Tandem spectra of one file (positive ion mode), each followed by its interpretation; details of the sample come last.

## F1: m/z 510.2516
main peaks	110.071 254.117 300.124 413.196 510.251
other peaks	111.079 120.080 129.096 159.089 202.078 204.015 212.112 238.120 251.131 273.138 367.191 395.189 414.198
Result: By mass alone: 120.080 C8H10N+. Possible markers: 120.080 (phenylalanine immonium). RT = 5.7 min

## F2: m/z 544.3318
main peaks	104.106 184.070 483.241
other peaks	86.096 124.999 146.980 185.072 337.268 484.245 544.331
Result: By mass alone: 104.106 C5H14NO+, 86.096 C5H12N+. Possible markers: 104.106 (choline). RT = 6.5 min

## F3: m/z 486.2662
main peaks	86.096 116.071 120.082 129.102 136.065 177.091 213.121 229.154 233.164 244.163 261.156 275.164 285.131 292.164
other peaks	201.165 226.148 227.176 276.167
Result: By mass alone: 120.082 C8H10N+, 116.071 C5H10NO2+, 86.096 C5H12N+. Possible markers: 120.082 (phenylalanine immonium), 86.096 (leucine or isoleucine immonium). RT = 4.6 min

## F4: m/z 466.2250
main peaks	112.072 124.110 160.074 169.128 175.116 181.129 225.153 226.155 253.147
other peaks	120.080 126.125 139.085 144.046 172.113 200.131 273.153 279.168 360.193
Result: By mass alone: 172.113 C12H14N+. RT = 4.8 min

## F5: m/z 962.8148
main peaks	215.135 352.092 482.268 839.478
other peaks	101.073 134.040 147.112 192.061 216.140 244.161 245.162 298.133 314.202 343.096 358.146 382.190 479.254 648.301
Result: Tentative composition C62H108NO6+. Some main peaks are unassigned, so the spectrum may be mixed. RT = 4.7 min

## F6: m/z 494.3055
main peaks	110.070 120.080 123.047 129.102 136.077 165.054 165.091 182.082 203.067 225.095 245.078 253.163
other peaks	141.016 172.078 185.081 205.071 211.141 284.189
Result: By mass alone: 120.080 C8H10N+. Possible markers: 120.080 (phenylalanine immonium). RT = 4.9 min

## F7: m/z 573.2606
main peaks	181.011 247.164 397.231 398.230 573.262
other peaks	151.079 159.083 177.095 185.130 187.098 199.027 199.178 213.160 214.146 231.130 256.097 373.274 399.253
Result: Losses from the precursor: C6H8O6 to 397.231. Ranked ion formulas (unconfirmed): C30H41N2O7S+ (score 0.15, explains 90%). RT = 5.8 min

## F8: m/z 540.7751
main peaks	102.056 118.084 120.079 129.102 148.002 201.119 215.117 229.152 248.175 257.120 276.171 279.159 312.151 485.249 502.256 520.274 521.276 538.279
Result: By mass alone: 102.056 C4H8NO2+. RT = 4.3 min

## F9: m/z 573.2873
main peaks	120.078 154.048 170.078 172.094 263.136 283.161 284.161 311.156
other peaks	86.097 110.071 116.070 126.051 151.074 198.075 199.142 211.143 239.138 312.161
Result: By mass alone: 116.070 C5H10NO2+, 86.097 C5H12N+. RT = 5.1 min

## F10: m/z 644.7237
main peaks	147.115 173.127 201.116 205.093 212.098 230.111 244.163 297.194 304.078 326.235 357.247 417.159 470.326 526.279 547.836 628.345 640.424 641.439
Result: No annotation. RT = 4.6 min

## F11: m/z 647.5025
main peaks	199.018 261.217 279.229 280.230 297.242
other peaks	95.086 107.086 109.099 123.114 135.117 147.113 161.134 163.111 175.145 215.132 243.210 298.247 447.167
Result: Tentative composition C36H71O9+. Confidence 0.57. RT = 6.2 min.
Assigned peaks: m/z 297.242 C18H33O3+; m/z 279.229 C18H31O2+; m/z 243.210 C18H27+; m/z 163.111 C11H15O+; m/z 135.117 C10H15+; m/z 107.086 C8H11+; m/z 95.086 C7H11+

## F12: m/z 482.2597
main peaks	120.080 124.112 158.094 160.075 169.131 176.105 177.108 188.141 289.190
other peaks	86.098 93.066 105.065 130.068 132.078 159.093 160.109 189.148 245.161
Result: By mass alone: 124.112 C8H14N+, 120.080 C8H10N+, 105.065 C3H9N2O2+. RT = 5.3 min

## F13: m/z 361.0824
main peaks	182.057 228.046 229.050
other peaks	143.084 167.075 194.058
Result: C17H17N2O5S+; most likely C17H16N2O5S as [M+H]+. No structure assigned. Confidence 0.77. RT = 4.6 min.
Assigned peaks: m/z 228.046 C13H10NOS+; m/z 182.057 C9H10O4+•

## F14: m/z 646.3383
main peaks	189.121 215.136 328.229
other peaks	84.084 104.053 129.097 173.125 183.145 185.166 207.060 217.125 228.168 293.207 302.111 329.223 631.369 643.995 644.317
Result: Tentative composition C27H48N7O11+. This spectrum alone may not be enough to confirm it. Confidence 0.61. RT = 5.0 min.
Assigned peaks: m/z 329.223 C20H29N2O2+; m/z 328.229 C10H30N7O5+; m/z 207.060 C6H11N2O6+; m/z 185.166 C10H21N2O+

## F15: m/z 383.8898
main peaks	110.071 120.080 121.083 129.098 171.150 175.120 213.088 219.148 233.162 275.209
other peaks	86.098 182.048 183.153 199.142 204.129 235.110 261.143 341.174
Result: By mass alone: 171.150 C9H19N2O+, 120.080 C8H10N+. Possible markers: 120.080 (phenylalanine immonium). RT = 4.2 min

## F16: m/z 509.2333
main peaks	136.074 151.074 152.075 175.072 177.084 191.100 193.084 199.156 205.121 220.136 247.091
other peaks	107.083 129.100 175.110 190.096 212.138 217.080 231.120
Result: Not annotated. RT = 5.1 min

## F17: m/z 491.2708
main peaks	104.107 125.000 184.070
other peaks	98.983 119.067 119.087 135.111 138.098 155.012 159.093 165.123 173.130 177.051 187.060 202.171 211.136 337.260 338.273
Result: By mass alone: 165.123 C6H17N2O3+, 104.107 C5H14NO+. Possible markers: 104.107 (choline). RT = 6.4 min

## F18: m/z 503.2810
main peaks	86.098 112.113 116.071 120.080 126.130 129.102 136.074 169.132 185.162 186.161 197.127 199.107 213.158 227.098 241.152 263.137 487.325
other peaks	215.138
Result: By mass alone: 120.080 C8H10N+, 116.071 C5H10NO2+. Possible markers: 120.080 (phenylalanine immonium). RT = 4.2 min

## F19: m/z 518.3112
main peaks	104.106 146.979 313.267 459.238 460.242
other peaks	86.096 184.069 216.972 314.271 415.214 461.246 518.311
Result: Losses from the precursor: C3H9N to 459.238. By mass alone: 104.106 C5H14NO+, 86.096 C5H12N+. Possible markers: 104.106 (choline). RT = 6.7 min

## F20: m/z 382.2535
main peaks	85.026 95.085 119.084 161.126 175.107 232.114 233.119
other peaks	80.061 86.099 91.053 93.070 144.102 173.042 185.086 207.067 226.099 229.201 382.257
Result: By mass alone: 144.102 C7H14NO2+, 95.085 C7H11+, 93.070 C7H9+. RT = 5.5 min

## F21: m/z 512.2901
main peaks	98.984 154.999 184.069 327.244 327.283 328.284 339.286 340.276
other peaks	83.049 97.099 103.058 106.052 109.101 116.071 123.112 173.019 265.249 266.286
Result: By mass alone: 116.071 C5H10NO2+, 109.101 C8H13+. RT = 6.7 min

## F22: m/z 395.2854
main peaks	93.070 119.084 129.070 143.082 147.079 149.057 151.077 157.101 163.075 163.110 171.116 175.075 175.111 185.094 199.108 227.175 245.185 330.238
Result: By mass alone: 157.101 C12H13+, 129.070 C10H9+, 93.070 C7H9+. RT = 5.2 min

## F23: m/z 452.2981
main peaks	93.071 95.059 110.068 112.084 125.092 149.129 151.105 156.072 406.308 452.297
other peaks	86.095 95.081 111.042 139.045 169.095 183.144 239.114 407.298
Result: By mass alone: 93.071 C7H9+, 86.095 C5H12N+. RT = 4.7 min

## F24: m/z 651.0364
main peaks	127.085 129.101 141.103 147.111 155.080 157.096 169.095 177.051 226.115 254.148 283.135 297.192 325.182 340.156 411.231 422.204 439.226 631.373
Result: By mass alone: 147.111 C6H15N2O2+, 141.103 C7H13N2O+. RT = 5.0 min

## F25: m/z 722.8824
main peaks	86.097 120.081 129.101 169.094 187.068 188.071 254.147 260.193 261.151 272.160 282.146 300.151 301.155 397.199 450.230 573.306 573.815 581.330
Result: By mass alone: 120.081 C8H10N+, 86.097 C5H12N+. Possible markers: 120.081 (phenylalanine immonium), 86.097 (leucine or isoleucine immonium). RT = 5.1 min

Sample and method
Sample origin: Mus musculus
Instrument: maXis
Sample metadata: background: antibiotic treated (ampicillin, vancomycin, neomycin, metronidazole); material: caecum; health: healthy; extract: methanol-water (7:3); method: C18 reverse phase, ESI positive, maXis Impact HD; treatment: gavage of Tyrosocholic acid
Data set: Antibiotic Mice All Tissue
MassIVE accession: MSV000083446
